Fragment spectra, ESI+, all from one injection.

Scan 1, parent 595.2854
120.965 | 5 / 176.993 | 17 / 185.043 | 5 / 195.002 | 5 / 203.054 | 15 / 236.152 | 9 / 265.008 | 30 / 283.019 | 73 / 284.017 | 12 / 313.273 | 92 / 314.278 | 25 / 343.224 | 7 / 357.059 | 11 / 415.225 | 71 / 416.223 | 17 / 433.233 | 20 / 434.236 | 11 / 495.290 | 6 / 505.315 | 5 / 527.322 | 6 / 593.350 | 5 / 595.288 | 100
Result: Probably LPI 16:0, C25H49O12P, as [M+Na]+. tR 419 s.
Fragment ions: m/z 595.288 precursor | m/z 433.233 C19H39NaO7P+ loss of C6H10O5 | m/z 357.059 C11H18O11P+ | m/z 343.224 C15H36O6P+ | m/z 313.273 C19H37O3+ | m/z 283.019 C6H13NaO9P+ | m/z 265.008 C6H11NaO8P+ | m/z 195.002 C3H9NaO6P+ | m/z 185.043 C6H10NaO5+ | m/z 176.993 C3H7NaO5P+

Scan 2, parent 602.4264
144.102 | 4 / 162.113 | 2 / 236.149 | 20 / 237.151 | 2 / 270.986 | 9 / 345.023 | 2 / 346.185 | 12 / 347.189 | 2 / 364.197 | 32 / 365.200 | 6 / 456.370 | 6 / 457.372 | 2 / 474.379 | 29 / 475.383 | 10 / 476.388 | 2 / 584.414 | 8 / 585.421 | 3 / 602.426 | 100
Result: Ion formula probably C32H60NO9+. tR 435 s.
Fragment ions: m/z 602.426 precursor | m/z 584.414 C32H58NO8+ loss of H2O | m/z 474.379 C26H52NO6+ loss of C6H8O3 | m/z 456.370 C26H50NO5+ loss of C6H10O4 | m/z 364.197 C16H30NO8+ | m/z 346.185 C16H28NO7+ | m/z 162.113 C7H16NO3+ | m/z 144.102 C7H14NO2+

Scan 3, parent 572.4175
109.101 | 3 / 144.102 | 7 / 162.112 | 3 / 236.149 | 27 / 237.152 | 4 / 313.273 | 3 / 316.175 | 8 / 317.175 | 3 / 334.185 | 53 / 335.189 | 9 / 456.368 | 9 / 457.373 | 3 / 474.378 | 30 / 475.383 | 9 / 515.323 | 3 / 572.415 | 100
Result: Ion formula probably C31H58NO8+. tR 447 s.
Fragment ions: m/z 572.415 precursor | m/z 474.378 C26H52NO6+ loss of C5H6O2 | m/z 456.368 C26H50NO5+ loss of C5H8O3 | m/z 334.185 C15H28NO7+ | m/z 316.175 C15H26NO6+ | m/z 313.273 C19H37O3+ | m/z 162.112 C7H16NO3+ | m/z 144.102 C7H14NO2+ | m/z 109.101 C8H13+

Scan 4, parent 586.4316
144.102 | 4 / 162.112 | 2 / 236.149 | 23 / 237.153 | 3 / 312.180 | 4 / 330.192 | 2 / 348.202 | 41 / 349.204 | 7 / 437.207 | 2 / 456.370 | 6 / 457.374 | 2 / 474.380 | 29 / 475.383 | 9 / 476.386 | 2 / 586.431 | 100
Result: Candidate ion formulas, none certain: C32H60NO8+ 0.61. Under C32H60NO8+: fragment formulas: 474.380 C26H52NO6+, 456.370 C26H50NO5+, 348.202 C16H30NO7+, 330.192 C16H28NO6+, 312.180 C16H26NO5+, 162.112 C7H16NO3+. tR 454 s.

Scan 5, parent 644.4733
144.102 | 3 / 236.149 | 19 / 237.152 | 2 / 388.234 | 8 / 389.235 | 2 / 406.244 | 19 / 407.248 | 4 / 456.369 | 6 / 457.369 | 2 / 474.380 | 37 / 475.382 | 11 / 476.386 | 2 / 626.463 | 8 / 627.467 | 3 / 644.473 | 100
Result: Neutral losses: H2O to 626.463. Low-mass fragments fit 144.102 C7H14NO2+. tR 460 s.

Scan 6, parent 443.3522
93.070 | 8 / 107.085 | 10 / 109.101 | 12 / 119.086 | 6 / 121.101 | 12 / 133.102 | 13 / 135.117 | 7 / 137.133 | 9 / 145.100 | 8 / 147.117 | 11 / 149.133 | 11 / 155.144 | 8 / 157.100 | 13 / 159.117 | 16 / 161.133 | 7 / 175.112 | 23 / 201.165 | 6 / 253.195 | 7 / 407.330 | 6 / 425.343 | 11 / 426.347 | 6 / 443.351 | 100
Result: Ion formula probably C29H47O3+. tR 483 s.
Fragment ions: m/z 443.351 precursor | m/z 425.343 C29H45O2+ loss of H2O | m/z 407.330 C29H43O+ loss of 2 H2O | m/z 253.195 C19H25+ loss of C10H22O3 | m/z 175.112 C12H15O+ | m/z 161.133 C12H17+ | m/z 159.117 C12H15+ | m/z 157.100 C12H13+ | m/z 149.133 C11H17+ | m/z 147.117 C11H15+ | m/z 145.100 C11H13+ | m/z 137.133 C10H17+ | m/z 135.117 C10H15+ | m/z 121.101 C9H13+ | m/z 119.086 C9H11+ | m/z 109.101 C8H13+ | m/z 107.085 C8H11+ | m/z 93.070 C7H9+

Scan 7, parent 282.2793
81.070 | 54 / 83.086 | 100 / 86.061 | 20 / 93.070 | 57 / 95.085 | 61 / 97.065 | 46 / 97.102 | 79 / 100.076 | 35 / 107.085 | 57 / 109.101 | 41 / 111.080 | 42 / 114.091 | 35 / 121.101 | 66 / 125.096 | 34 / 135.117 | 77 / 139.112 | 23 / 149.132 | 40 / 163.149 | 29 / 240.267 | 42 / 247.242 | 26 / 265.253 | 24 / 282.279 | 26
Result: A weak lead: FA 18:1 amide, C18H35NO, [M+H]+. tR 498 s.
Fragment ions: m/z 282.279 precursor | m/z 265.253 C18H33O+ loss of NH3 | m/z 247.242 C18H31+ loss of H2O + NH3 | m/z 240.267 C16H34N+ loss of C2H2O | m/z 149.132 C11H17+ loss of C7H19NO | m/z 139.112 C9H15O+ loss of C9H21N | m/z 135.117 C10H15+ loss of C8H21NO | m/z 125.096 C8H13O+ loss of C10H23N | m/z 121.101 C9H13+ loss of C9H23NO | m/z 114.091 C6H12NO+ loss of C12H24 | m/z 111.080 C7H11O+ loss of C11H25N | m/z 109.101 C8H13+ loss of C10H23NO | m/z 107.085 C8H11+ loss of C10H25NO | m/z 100.076 C5H10NO+ loss of C13H26 | m/z 97.102 C7H13+ loss of C11H23NO | m/z 97.065 C6H9O+ loss of C12H27N | m/z 95.085 C7H11+ loss of C11H25NO | m/z 93.070 C7H9+ loss of C11H27NO | m/z 83.086 C6H11+ loss of C12H25NO | m/z 81.070 C6H9+

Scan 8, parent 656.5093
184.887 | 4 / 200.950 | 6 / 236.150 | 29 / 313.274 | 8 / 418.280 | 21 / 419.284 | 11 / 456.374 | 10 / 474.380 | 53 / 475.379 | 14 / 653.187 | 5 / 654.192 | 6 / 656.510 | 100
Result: Ion C37H70NO8+, likely [M+H]+ of C37H69NO8; structure open. tR 518 s.
Fragment ions: m/z 656.510 precursor | m/z 474.380 C26H52NO6+ loss of C11H18O2 | m/z 418.280 C21H40NO7+ | m/z 313.274 C19H37O3+

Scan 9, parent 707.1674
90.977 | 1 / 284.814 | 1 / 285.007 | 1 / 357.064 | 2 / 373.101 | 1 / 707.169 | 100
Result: Likely siloxane background ion. A better scan would help confirm this. tR 592 s.

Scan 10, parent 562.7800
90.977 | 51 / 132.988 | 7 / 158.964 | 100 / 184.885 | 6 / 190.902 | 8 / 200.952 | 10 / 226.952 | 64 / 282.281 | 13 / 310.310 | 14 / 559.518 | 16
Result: Likely inorganic or metal-containing ion. tR 665 s.

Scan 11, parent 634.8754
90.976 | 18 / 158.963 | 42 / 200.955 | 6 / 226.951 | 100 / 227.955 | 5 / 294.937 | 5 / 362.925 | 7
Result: Likely inorganic or metal-containing ion. tR 685 s.

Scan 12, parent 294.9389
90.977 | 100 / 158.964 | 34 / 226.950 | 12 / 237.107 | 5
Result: Likely inorganic or metal-containing ion. tR 727 s.

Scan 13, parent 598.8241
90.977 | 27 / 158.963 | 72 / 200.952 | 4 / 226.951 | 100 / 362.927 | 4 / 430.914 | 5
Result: Likely inorganic or metal-containing ion. tR 732 s.

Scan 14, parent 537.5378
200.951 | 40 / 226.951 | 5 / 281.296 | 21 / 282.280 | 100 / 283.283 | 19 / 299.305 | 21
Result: [M+H]+ of C34H68N2O2; a weak lead is N-[2-(hexadecanoylamino)ethyl]hexadecanamide, CCCCCCCCCCCCCCCC(=O)NCCNC(=O)CCCCCCCCCCCCCCC or something close to it. tR 736 s.
Fragment ions: m/z 299.305 C18H39N2O+ | m/z 282.280 C18H36NO+ | m/z 281.296 C18H37N2+
Candidates for C34H68N2O2 [M+H]+, with the chance of each: N-[2-(hexadecanoylamino)ethyl]hexadecanamide, CCCCCCCCCCCCCCCC(=O)NCCNC(=O)CCCCCCCCCCCCCCC: 0.66 | other: 0.34

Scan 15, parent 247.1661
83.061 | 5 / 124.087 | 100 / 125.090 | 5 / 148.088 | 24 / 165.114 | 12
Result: Ion formula probably C12H19N6+. tR 743 s.
Fragment ions: m/z 165.114 C8H13N4+ loss of C4H6N2 | m/z 148.088 C8H10N3+ loss of C4H9N3 | m/z 124.087 C6H10N3+ loss of C6H9N3 | m/z 83.061 C4H7N2+ loss of C8H12N4

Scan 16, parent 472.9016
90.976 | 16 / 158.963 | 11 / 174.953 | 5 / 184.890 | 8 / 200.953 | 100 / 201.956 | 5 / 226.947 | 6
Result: Likely inorganic or metal-containing ion. tR 749 s.

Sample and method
Organism: Ulva
Acquired on: maXis
Preparation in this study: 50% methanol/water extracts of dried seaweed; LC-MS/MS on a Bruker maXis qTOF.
Extract: 50% methanol/water
Material: seaweed thallus
Title: Macroalgae samples from Kona, HI
